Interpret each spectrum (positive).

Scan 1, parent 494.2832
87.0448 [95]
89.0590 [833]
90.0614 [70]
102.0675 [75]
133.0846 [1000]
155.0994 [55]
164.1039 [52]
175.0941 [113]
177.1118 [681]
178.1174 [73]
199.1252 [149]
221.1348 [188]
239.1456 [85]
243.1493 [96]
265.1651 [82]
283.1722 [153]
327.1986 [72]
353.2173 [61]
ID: Low-mass fragments fit 89.0590 C4H9O2+, 87.0448 C4H7O2+. Observed at 3.5 min.

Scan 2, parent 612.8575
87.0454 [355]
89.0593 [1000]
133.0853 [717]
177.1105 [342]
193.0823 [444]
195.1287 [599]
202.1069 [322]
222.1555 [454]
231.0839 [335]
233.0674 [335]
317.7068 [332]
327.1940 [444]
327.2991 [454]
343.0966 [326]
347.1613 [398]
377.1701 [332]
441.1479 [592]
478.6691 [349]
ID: Low-mass fragments fit 89.0593 C4H9O2+, 87.0454 C4H7O2+. Observed at 3.6 min.

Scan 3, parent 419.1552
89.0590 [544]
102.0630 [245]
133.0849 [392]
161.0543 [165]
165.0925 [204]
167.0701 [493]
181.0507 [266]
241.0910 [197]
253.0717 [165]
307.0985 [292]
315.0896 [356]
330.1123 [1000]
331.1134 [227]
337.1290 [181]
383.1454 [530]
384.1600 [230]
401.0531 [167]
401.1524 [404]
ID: Low-mass fragments fit 89.0590 C4H9O2+. Observed at 3.7 min.

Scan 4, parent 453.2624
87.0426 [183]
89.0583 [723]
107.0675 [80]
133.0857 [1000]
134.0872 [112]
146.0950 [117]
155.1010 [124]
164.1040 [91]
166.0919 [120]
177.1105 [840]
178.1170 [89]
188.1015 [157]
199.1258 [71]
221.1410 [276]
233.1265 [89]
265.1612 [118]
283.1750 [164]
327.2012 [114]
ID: Low-mass fragments fit 89.0583 C4H9O2+, 87.0426 C4H7O2+. Observed at 3.7 min.

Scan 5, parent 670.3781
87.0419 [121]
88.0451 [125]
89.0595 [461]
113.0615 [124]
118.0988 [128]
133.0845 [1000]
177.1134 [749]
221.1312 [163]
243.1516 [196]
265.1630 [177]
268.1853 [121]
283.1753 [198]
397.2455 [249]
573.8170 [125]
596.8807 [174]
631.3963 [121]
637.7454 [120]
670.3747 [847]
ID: Low-mass fragments fit 118.0988 C4H12N3O+, 113.0615 C6H9O2+, 89.0595 C4H9O2+. Observed at 3.7 min.

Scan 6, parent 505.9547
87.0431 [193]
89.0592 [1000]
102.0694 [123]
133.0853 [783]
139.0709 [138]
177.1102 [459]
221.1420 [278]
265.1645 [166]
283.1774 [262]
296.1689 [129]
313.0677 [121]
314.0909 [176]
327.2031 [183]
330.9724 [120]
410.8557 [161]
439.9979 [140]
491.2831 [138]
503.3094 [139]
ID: Low-mass fragments fit 89.0592 C4H9O2+, 87.0431 C4H7O2+. Observed at 3.8 min.

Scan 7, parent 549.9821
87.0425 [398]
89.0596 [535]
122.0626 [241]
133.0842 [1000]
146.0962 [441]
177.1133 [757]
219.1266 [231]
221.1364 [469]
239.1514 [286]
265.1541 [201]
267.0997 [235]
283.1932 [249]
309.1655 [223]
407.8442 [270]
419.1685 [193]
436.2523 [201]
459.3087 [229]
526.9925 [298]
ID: Low-mass fragments fit 89.0596 C4H9O2+, 87.0425 C4H7O2+. Observed at 3.9 min.

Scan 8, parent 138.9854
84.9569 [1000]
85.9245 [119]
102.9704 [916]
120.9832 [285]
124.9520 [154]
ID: Likely inorganic or metal-containing ion. A better scan would help confirm this. Observed at 4.1 min.

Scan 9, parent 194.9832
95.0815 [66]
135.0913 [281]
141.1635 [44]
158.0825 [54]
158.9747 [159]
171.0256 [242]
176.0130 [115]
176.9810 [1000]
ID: Likely inorganic or metal-containing ion. A better scan would help confirm this. Observed at 4.1 min.

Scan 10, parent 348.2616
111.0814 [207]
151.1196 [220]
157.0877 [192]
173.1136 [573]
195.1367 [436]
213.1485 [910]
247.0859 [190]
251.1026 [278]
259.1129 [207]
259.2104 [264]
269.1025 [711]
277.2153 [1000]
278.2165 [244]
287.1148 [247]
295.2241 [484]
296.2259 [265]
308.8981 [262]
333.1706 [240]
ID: Not annotated. Observed at 4.2 min.

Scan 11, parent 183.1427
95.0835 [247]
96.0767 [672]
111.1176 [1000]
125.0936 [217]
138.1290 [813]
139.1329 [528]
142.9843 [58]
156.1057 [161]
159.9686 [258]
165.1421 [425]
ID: Unknown. Observed at 4.2 min.

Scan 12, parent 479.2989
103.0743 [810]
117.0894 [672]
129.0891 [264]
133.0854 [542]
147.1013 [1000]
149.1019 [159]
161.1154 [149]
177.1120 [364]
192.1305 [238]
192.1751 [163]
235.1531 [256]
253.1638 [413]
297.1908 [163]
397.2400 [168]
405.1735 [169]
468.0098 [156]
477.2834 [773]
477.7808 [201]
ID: No annotation. Observed at 4.5 min.

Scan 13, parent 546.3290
87.0425 [167] [C4H7O2+]
89.0587 [505] [C4H9O2+]
90.0633 [92]
102.0638 [110]
103.0741 [462] [C5H11O2+]
104.0805 [127]
117.0896 [481] [C6H13O2+]
124.0798 [155]
133.0846 [1000] [C6H13O3+]
134.0880 [115]
147.1002 [372] [C7H15O3+]
161.1164 [309] [C8H17O3+]
168.1040 [102] [C9H14NO2+]
177.1105 [397] [C8H17O4+]
187.1123 [148] [C13H15O+]
191.1256 [144]
283.1725 [190]
544.2950 [195]
ID: Tentative composition C27H48NO10+. Observed at 5.1 min.

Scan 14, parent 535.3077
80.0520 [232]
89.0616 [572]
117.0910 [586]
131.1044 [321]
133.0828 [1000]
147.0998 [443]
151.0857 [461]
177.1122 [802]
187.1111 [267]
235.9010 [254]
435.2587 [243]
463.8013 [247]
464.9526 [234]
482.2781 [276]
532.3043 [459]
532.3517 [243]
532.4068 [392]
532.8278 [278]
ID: Low-mass fragments fit 89.0616 C4H9O2+. Observed at 5.2 min.

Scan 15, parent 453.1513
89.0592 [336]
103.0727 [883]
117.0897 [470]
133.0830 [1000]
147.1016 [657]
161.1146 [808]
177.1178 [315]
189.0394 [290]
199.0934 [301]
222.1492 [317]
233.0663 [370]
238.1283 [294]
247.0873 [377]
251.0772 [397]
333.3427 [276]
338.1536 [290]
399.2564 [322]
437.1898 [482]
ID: Low-mass fragments fit 89.0592 C4H9O2+. Observed at 5.2 min.

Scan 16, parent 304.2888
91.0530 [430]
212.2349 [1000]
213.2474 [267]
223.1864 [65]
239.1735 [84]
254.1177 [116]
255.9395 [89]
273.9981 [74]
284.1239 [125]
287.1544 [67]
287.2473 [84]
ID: Tentative composition C17H38NO3+. A better scan would help confirm this. Observed at 5.7 min.

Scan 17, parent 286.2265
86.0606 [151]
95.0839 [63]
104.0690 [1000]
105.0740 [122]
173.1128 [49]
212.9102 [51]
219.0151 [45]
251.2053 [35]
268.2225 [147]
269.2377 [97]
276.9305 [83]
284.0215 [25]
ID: Low-mass fragments fit 86.0606 C4H8NO+. Observed at 5.8 min.

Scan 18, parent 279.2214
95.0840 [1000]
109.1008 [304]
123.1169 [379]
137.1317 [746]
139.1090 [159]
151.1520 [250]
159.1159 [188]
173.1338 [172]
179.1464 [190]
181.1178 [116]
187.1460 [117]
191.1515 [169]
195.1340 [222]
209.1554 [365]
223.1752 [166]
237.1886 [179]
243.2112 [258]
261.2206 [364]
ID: No annotation. Observed at 5.9 min.

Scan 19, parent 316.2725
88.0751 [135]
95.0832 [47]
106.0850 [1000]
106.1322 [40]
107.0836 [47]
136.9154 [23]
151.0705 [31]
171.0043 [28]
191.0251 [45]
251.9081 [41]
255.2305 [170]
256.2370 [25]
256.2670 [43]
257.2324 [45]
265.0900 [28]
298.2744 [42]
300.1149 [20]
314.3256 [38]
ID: Low-mass fragments fit 106.0850 C4H12NO2+, 88.0751 C4H10NO+. Observed at 5.9 min.

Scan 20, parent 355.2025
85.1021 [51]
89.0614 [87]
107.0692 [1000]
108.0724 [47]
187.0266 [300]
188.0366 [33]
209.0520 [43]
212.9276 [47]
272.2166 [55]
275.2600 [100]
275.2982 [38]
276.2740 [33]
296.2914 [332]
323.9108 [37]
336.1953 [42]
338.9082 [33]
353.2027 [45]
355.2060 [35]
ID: Low-mass fragments fit 107.0692 C4H11O3+, 89.0614 C4H9O2+, 85.1021 C6H13+. Observed at 6.0 min.

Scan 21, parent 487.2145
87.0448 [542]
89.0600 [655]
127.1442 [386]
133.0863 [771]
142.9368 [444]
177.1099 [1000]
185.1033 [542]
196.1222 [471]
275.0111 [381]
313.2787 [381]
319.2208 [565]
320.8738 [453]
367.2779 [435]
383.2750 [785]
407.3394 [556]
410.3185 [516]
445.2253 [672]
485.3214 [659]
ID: Low-mass fragments fit 89.0600 C4H9O2+, 87.0448 C4H7O2+. Observed at 6.2 min.

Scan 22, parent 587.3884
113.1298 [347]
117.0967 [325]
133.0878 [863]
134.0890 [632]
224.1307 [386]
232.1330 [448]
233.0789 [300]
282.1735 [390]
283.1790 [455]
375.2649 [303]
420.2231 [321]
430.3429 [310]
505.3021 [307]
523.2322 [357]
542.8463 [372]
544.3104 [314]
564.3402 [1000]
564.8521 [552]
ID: No annotation. Observed at 6.5 min.

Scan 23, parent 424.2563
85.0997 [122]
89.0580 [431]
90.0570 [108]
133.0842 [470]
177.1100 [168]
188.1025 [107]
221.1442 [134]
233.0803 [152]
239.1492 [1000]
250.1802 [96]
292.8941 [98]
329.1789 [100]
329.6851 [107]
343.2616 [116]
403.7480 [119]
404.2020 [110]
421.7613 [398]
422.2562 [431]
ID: Low-mass fragments fit 89.0580 C4H9O2+, 85.0997 C6H13+. Observed at 6.5 min.

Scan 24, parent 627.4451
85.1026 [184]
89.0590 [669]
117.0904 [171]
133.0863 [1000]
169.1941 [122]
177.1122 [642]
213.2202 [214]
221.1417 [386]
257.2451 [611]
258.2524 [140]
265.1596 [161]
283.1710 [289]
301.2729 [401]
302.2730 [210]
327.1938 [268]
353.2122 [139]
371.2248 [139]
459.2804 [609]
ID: Low-mass fragments fit 169.1941 C12H25+, 89.0590 C4H9O2+, 85.1026 C6H13+. Observed at 6.6 min.

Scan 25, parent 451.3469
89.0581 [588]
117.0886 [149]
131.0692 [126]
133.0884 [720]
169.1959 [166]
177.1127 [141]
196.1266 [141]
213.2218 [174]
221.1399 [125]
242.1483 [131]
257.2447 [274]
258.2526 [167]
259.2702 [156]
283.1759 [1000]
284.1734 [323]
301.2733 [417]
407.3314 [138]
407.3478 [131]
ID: Low-mass fragments fit 169.1959 C12H25+, 89.0581 C4H9O2+. Observed at 6.7 min.

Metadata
Organism or sample type: Homo sapiens
Instrument: maXis
Preparation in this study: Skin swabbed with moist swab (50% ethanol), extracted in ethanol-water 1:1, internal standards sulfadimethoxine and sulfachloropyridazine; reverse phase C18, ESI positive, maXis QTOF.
Run details: method: C18 reverse phase, ESI positive, maXis; clinical group: healthy; extract: ethanol-water 1:1; material: facial skin swab
Title: Shiseido skin samples
